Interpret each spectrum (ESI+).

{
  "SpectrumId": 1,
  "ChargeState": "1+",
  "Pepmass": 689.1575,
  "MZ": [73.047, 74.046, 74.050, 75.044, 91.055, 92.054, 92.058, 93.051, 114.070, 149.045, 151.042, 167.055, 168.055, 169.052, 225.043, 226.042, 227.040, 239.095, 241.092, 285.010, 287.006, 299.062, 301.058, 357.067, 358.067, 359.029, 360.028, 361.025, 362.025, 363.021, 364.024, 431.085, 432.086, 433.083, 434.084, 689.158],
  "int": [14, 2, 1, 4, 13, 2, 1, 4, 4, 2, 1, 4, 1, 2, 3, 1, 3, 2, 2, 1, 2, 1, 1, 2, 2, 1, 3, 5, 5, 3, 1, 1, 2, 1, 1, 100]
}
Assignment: Fragments with one fitting formula: 167.055 C6H7N4O2+, 149.045 C6H5N4O+, 75.044 C3H7O2+. Elutes at 24.9 min.

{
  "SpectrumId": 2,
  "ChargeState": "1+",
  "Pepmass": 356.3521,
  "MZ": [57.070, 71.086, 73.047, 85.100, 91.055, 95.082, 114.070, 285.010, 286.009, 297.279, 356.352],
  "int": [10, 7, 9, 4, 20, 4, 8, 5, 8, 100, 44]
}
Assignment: Ion formula probably C22H46NO2+. The call may need more than this one scan. Elutes at 25.0 min.

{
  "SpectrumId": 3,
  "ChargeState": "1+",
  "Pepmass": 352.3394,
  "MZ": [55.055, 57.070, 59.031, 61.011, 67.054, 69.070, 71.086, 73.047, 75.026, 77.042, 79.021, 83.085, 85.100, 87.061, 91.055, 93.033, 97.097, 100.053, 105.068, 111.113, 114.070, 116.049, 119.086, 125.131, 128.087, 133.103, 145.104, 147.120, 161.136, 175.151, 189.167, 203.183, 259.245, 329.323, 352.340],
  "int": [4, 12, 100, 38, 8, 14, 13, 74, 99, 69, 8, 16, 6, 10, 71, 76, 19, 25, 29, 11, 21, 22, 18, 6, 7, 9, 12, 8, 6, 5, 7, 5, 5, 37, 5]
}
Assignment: Fragments with one fitting formula: 93.033 C6H5O+, 83.085 C6H11+. Elutes at 24.7 min.

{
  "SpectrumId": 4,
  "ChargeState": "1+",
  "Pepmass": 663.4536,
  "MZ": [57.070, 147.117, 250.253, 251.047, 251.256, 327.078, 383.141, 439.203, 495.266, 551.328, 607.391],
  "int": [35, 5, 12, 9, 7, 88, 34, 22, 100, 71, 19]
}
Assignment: Ion formula probably C42H64O4P+. The call may need more than this one scan. Elutes at 24.6 min.

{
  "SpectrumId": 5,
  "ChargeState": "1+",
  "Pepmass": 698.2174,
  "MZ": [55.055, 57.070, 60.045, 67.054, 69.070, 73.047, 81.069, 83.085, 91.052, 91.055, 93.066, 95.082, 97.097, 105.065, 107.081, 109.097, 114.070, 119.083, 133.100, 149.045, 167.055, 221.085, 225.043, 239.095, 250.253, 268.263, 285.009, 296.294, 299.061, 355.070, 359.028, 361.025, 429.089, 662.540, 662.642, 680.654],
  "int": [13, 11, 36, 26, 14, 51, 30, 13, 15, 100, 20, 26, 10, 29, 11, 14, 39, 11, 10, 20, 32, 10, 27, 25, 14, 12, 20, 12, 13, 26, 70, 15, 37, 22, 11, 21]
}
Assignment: Fragments with one fitting formula: 167.055 C6H7N4O2+, 149.045 C6H5N4O+, 133.100 C10H13+, 107.081 C3H11N2O2+, 105.065 C3H9N2O2+, 83.085 C6H11+, 81.069 C6H9+. Elutes at 24.8 min.

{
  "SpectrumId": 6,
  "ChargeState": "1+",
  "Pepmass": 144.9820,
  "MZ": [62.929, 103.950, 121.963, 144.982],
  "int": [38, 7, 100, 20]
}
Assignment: Reads as inorganic or metal-containing ion. (p = 0.80). Elutes at 24.9 min.

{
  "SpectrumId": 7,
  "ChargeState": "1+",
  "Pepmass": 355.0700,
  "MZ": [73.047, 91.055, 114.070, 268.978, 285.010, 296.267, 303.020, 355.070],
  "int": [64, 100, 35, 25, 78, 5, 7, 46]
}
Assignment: Reads as siloxane background ion. (p = 0.95). Elutes at 24.6 min.

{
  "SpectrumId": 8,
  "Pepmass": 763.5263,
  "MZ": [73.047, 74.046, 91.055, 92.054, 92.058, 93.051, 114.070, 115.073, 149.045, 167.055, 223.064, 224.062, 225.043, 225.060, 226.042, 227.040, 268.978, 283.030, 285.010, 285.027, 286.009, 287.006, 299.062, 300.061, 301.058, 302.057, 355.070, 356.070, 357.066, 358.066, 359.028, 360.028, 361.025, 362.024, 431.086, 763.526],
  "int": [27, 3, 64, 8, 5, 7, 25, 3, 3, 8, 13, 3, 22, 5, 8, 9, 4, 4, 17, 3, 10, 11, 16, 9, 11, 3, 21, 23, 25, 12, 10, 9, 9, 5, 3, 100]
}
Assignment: Fragments with one fitting formula: 167.055 C6H7N4O2+, 149.045 C6H5N4O+. Elutes at 24.6 min.

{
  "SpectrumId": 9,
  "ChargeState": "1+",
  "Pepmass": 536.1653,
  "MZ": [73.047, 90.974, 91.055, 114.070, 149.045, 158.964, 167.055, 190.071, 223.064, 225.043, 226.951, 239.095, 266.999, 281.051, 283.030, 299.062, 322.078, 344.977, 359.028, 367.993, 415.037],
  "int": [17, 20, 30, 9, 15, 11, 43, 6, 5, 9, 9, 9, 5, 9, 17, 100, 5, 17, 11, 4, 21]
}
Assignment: Reads as siloxane background ion. (p = 0.95). Elutes at 24.5 min.

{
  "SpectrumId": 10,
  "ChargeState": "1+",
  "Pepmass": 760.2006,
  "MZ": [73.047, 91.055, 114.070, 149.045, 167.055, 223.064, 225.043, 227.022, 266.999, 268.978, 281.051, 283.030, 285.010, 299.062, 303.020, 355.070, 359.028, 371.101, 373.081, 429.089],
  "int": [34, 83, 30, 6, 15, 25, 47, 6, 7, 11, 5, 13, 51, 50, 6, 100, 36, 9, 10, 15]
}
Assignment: Reads as siloxane background ion. (p = 0.95). Elutes at 24.7 min.

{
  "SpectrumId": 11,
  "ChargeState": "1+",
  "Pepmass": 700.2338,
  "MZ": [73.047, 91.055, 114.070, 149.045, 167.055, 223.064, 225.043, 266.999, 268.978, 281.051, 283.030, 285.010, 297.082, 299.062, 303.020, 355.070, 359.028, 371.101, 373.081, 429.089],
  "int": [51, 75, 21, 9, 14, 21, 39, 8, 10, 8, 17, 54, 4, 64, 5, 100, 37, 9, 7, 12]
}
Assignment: Reads as siloxane background ion. (p = 0.95). Elutes at 24.7 min.

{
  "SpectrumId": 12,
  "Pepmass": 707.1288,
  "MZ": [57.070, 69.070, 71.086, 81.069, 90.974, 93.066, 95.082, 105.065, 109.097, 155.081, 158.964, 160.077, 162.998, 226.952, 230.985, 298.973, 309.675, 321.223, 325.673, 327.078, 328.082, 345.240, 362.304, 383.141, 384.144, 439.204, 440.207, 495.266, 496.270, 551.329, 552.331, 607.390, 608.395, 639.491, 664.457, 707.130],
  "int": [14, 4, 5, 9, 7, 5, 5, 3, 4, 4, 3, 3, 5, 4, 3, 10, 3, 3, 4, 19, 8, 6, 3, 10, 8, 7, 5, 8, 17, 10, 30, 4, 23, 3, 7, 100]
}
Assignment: Fragments with one fitting formula: 155.081 C7H11N2O2+, 105.065 C3H9N2O2+, 81.069 C6H9+. Elutes at 24.9 min.

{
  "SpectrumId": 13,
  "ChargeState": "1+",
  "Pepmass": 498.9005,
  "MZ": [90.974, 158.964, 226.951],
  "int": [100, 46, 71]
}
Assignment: Reads as salt cluster ion (C7H3O10F6Na6+). (p = 0.96). Elutes at 24.9 min.

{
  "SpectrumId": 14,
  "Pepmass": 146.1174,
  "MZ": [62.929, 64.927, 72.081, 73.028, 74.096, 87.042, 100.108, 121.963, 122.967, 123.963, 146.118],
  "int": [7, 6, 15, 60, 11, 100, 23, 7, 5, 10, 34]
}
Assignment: The ion is C7H16NO2+. Much of the strong signal is not assigned to this ion. Elutes at 24.8 min.

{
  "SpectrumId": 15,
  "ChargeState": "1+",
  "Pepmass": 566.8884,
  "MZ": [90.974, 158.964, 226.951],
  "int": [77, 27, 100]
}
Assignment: Reads as inorganic or metal-containing ion. (p = 0.80). Elutes at 24.4 min.

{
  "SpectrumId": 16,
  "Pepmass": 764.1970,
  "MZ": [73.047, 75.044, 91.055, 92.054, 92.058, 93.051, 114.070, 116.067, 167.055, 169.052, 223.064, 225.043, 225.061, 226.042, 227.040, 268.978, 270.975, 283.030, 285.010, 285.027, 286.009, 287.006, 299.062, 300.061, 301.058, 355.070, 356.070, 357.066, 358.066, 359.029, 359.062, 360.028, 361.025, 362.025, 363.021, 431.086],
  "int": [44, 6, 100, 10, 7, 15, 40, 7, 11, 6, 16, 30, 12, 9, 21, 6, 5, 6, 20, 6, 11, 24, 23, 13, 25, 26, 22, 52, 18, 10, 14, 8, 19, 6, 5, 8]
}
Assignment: Fragments with one fitting formula: 167.055 C6H7N4O2+, 75.044 C3H7O2+. Elutes at 24.6 min.

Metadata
Organism: Caenorhabditis elegans
Instrument: Q Exactive HF
Material: worm body (endo-metabolome)
Method: positive ion mode
Genotype: cest-33 mutant
Data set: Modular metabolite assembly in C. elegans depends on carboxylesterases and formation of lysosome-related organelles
